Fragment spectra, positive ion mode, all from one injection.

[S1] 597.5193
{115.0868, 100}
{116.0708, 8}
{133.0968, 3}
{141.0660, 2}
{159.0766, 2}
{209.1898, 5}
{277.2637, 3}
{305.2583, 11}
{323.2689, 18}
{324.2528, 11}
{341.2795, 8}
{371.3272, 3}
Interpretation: Fragments with one fitting formula: 116.0708 C5H10NO2+, 115.0868 C5H11N2O+. No confident formula. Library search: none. Eluted at 423 s.

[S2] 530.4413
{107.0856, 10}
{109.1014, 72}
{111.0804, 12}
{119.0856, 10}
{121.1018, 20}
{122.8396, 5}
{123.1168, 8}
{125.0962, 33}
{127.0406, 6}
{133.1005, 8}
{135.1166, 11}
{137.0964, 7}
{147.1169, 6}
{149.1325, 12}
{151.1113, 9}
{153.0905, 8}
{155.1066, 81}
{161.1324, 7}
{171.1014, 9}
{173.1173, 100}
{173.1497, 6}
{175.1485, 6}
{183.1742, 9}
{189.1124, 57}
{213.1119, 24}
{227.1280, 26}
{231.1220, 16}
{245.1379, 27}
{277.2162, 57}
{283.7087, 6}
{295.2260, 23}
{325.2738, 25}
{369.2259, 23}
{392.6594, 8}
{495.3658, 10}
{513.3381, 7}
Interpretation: Fragments with one fitting formula: 173.1173 C9H17O3+, 161.1324 C12H17+, 155.1066 C9H15O2+, 149.1325 C11H17+, 147.1169 C11H15+, 137.0964 C9H13O+, 135.1166 C10H15+, 133.1005 C10H13+, 125.0962 C8H13O+, 123.1168 C9H15+, 119.0856 C9H11+, 111.0804 C7H11O+, 109.1014 C8H13+, 107.0856 C8H11+. No confident formula. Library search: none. Eluted at 424 s.

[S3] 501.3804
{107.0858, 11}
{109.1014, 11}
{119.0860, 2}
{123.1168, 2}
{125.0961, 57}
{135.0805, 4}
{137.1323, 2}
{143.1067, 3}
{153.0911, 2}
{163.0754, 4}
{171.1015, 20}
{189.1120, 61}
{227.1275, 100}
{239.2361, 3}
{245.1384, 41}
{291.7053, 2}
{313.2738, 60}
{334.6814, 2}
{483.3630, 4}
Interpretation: Fragments with one fitting formula: 171.1015 C9H15O3+, 125.0961 C8H13O+, 109.1014 C8H13+, 107.0858 C8H11+. No confident formula. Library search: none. Eluted at 427 s.

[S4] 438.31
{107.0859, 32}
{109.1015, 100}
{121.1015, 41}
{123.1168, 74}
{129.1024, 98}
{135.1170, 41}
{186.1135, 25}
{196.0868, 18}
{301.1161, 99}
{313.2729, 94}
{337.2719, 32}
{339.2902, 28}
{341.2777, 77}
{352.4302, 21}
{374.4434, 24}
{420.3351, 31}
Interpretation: Fragments with one fitting formula: 135.1170 C10H15+, 129.1024 C6H13N2O+, 123.1168 C9H15+, 109.1015 C8H13+, 107.0859 C8H11+. No confident formula. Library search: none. Eluted at 429 s.

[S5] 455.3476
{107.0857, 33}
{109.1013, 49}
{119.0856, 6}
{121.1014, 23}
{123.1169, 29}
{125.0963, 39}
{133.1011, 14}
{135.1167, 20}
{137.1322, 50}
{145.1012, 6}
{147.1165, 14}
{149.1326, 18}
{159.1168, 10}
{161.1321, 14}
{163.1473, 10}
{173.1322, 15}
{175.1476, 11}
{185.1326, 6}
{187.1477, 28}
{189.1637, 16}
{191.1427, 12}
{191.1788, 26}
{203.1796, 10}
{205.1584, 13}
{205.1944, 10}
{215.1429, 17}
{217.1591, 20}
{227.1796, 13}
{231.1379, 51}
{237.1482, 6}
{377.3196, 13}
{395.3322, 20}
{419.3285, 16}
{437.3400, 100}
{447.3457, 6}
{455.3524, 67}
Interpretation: Fragments with one fitting formula: 173.1322 C13H17+, 163.1473 C12H19+, 161.1321 C12H17+, 159.1168 C12H15+, 149.1326 C11H17+, 147.1165 C11H15+, 145.1012 C11H13+, 137.1322 C10H17+, 135.1167 C10H15+, 133.1011 C10H13+, 125.0963 C8H13O+, 123.1169 C9H15+, 119.0856 C9H11+, 109.1013 C8H13+, 107.0857 C8H11+. No confident formula. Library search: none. Eluted at 431 s.

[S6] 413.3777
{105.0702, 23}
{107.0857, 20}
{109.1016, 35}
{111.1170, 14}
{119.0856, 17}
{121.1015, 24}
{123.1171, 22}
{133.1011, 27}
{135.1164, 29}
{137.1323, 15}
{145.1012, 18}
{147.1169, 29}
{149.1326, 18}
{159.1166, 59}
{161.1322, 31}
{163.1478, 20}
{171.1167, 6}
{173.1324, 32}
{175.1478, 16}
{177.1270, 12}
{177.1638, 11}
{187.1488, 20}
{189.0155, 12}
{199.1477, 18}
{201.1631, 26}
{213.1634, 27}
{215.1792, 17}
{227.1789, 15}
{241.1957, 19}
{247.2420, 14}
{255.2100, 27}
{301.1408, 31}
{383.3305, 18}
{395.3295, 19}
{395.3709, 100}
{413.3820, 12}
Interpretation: Fragments with one fitting formula: 173.1324 C13H17+, 171.1167 C13H15+, 163.1478 C12H19+, 161.1322 C12H17+, 159.1166 C12H15+, 149.1326 C11H17+, 147.1169 C11H15+, 145.1012 C11H13+, 137.1323 C10H17+, 135.1164 C10H15+, 133.1011 C10H13+, 123.1171 C9H15+, 119.0856 C9H11+, 111.1170 C8H15+, 109.1016 C8H13+, 107.0857 C8H11+, 105.0702 C8H9+. No confident formula. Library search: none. Eluted at 431 s.

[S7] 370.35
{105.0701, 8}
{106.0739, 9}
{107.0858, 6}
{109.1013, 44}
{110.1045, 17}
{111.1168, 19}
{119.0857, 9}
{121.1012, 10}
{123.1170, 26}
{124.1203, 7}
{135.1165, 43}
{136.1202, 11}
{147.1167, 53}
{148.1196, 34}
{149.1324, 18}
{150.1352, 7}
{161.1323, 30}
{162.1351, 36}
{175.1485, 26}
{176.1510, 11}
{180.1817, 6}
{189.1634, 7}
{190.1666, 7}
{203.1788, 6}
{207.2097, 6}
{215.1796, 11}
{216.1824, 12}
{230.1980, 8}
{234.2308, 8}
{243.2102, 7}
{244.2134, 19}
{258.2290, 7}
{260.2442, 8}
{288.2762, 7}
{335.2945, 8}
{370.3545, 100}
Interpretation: Fragments with one fitting formula: 161.1323 C12H17+, 149.1324 C11H17+, 147.1167 C11H15+, 135.1165 C10H15+, 123.1170 C9H15+, 119.0857 C9H11+, 111.1168 C8H15+, 109.1013 C8H13+, 107.0858 C8H11+, 105.0701 C8H9+. No confident formula. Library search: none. Eluted at 432 s.

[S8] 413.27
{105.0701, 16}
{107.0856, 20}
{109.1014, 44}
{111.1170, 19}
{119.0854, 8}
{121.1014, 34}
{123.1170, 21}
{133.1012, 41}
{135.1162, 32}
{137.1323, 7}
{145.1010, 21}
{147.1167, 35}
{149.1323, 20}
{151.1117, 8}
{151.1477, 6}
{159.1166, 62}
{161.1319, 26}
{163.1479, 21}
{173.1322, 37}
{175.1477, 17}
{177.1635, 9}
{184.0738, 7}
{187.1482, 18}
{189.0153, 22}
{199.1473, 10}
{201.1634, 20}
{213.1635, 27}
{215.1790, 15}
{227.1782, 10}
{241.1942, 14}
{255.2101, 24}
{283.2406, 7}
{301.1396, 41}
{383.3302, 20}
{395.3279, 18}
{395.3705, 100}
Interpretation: Fragments with one fitting formula: 173.1322 C13H17+, 163.1479 C12H19+, 161.1319 C12H17+, 159.1166 C12H15+, 151.1477 C11H19+, 151.1117 C10H15O+, 149.1323 C11H17+, 147.1167 C11H15+, 145.1010 C11H13+, 137.1323 C10H17+, 135.1162 C10H15+, 133.1012 C10H13+, 123.1170 C9H15+, 119.0854 C9H11+, 111.1170 C8H15+, 109.1014 C8H13+, 107.0856 C8H11+, 105.0701 C8H9+. No confident formula. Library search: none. Eluted at 432 s.

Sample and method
Listed for the study as a whole: Homo sapiens, Felis catus
Acquired on: qExactive
Study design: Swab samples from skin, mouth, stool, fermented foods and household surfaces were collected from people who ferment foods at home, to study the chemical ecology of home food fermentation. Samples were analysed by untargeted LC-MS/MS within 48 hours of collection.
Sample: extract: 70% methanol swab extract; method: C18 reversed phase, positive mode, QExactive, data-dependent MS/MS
Project: Fermentation Festival Samples GNPS
Repository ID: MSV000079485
